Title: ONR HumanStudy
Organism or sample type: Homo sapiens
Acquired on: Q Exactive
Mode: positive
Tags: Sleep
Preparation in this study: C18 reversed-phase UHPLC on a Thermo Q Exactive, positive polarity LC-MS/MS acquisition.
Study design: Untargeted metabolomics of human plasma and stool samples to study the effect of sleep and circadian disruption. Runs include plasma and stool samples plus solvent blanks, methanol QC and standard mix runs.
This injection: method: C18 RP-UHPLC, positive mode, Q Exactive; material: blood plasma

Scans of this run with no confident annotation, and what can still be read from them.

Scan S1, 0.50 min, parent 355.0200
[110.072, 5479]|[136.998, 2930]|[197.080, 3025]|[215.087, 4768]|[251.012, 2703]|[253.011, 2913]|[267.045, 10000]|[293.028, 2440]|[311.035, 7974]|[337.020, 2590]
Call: Not annotated.

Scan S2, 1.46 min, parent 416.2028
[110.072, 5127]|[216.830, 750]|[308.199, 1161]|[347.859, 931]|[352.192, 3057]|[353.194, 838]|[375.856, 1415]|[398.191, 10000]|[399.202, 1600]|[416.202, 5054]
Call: Ranked ion formulas (unconfirmed): C24H28F2NO3+ (score 0.12, explains 60%). Neutral losses: H2O to 398.191.

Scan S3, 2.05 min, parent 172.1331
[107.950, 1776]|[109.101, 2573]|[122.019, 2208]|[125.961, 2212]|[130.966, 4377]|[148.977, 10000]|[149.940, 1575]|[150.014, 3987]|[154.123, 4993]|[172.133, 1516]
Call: Ion formula probably C9H18NO2+. Much of the strong signal is not assigned to this ion.

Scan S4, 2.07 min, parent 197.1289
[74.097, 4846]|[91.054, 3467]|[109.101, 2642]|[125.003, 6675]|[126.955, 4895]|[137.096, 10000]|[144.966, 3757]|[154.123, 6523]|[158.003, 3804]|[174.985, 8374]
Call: Ion formula probably C10H17N2O2+. Much of the strong signal is not assigned to this ion.

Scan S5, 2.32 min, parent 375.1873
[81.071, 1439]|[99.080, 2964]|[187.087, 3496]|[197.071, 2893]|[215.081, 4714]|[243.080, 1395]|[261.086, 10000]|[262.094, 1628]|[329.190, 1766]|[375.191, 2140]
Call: Fragments with one fitting formula: 81.071 C6H9+.

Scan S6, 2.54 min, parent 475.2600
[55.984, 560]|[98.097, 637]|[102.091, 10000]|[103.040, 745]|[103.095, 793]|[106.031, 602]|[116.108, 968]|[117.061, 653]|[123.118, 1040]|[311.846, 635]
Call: Fragments with one fitting formula: 123.118 C9H15+, 116.108 C6H14NO+, 103.040 C4H7O3+, 98.097 C6H12N+.

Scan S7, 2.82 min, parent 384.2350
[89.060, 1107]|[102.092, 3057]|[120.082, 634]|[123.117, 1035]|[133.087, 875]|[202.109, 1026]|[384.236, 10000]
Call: Ion formula probably C18H35NNaO6+. This ion alone may not settle the call.
Annotated peaks: 89.060 C4H9O2+; 102.092 C5H12NO+; 120.082 C8H10N+; 123.117 C9H15+; 384.236 C18H35NNaO6+ (precursor)

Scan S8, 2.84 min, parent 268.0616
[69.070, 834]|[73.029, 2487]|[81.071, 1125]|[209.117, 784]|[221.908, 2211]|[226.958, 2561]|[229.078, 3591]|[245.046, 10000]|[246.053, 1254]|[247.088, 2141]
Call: Fragments with one fitting formula: 73.029 C3H5O2+.

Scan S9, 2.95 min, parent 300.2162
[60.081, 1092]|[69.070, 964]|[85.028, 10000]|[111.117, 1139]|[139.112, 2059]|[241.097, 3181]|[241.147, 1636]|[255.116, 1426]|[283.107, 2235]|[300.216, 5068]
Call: Ion formula C16H30NO4+; adduct and structure open. Likely class: Fatty Acyls. A better scan would help confirm this.
Annotated peaks: 60.081 C3H10N+; 69.070 C5H9+; 85.028 C4H5O2+; 111.117 C8H15+; 139.112 C9H15O+; 300.216 C16H30NO4+ (precursor)

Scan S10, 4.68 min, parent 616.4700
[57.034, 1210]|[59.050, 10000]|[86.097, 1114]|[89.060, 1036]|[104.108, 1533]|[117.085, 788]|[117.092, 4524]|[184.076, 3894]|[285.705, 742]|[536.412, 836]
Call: Ranked ion formulas (unconfirmed): C41H62NO3+ (score 0.10, explains 84%). Fragments with one fitting formula: 117.092 C6H13O2+, 104.108 C5H14NO+, 89.060 C4H9O2+, 86.097 C5H12N+, 59.050 C3H7O+, 57.034 C3H5O+.

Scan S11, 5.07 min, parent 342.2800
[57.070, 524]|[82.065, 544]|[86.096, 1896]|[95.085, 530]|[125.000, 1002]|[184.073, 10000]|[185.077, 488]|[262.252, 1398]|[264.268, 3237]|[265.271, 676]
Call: Fragments with one fitting formula: 95.085 C7H11+, 86.096 C5H12N+, 82.065 C5H8N+, 57.070 C4H9+.

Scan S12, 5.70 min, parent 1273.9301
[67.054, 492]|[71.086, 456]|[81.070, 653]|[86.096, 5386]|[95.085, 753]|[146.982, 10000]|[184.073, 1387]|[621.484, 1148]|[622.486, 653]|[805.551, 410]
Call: Fragments with one fitting formula: 95.085 C7H11+, 86.096 C5H12N+, 81.070 C6H9+.

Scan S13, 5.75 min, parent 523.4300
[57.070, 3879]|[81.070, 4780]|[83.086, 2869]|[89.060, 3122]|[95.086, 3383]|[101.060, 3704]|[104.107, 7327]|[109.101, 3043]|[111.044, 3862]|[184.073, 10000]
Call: Fragments with one fitting formula: 109.101 C8H13+, 104.107 C5H14NO+, 95.086 C7H11+, 89.060 C4H9O2+, 83.086 C6H11+, 81.070 C6H9+, 57.070 C4H9+.

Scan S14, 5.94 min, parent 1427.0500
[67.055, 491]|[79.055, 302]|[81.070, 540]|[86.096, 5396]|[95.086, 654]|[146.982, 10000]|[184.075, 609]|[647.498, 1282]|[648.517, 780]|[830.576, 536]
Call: Fragments with one fitting formula: 95.086 C7H11+, 86.096 C5H12N+, 81.070 C6H9+.

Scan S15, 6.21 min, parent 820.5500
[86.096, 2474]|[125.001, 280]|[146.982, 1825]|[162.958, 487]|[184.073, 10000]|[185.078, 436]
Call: Likely the lipid PC 38:7;O (C46H78NO9P, [M+H]+).
Annotated peaks: 86.096 C5H12N+; 184.073 C5H15NO4P+

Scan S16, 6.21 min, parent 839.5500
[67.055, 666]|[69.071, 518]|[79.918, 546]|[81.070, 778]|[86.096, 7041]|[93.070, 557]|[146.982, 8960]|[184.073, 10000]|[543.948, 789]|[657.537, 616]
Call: Fragments with one fitting formula: 93.070 C7H9+, 86.096 C5H12N+, 81.070 C6H9+, 69.071 C5H9+, 67.055 C5H7+.

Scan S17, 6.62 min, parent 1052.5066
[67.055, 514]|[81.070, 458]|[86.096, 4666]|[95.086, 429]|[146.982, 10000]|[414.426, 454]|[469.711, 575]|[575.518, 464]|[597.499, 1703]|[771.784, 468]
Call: Fragments with one fitting formula: 86.096 C5H12N+, 67.055 C5H7+.

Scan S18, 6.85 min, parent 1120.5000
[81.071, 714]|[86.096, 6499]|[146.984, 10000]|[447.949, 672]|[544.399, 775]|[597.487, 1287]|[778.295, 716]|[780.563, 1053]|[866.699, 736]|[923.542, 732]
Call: Fragments with one fitting formula: 86.096 C5H12N+, 81.071 C6H9+.

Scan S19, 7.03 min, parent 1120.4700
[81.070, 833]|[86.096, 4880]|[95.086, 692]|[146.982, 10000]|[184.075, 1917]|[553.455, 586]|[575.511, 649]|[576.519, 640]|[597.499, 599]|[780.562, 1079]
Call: Fragments with one fitting formula: 95.086 C7H11+, 86.096 C5H12N+, 81.070 C6H9+.

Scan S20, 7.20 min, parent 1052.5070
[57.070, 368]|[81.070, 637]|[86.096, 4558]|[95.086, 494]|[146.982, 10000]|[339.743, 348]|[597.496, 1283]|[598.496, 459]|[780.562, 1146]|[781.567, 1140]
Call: Fragments with one fitting formula: 86.096 C5H12N+, 81.070 C6H9+.

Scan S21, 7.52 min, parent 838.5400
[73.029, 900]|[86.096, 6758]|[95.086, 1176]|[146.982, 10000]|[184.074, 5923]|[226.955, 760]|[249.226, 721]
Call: Fragments with one fitting formula: 95.086 C7H11+, 86.096 C5H12N+, 73.029 C3H5O2+.

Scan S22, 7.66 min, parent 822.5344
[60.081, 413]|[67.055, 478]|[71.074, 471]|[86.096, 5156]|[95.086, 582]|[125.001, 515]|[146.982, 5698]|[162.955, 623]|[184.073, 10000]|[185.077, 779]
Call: Fragments with one fitting formula: 95.086 C7H11+, 86.096 C5H12N+.
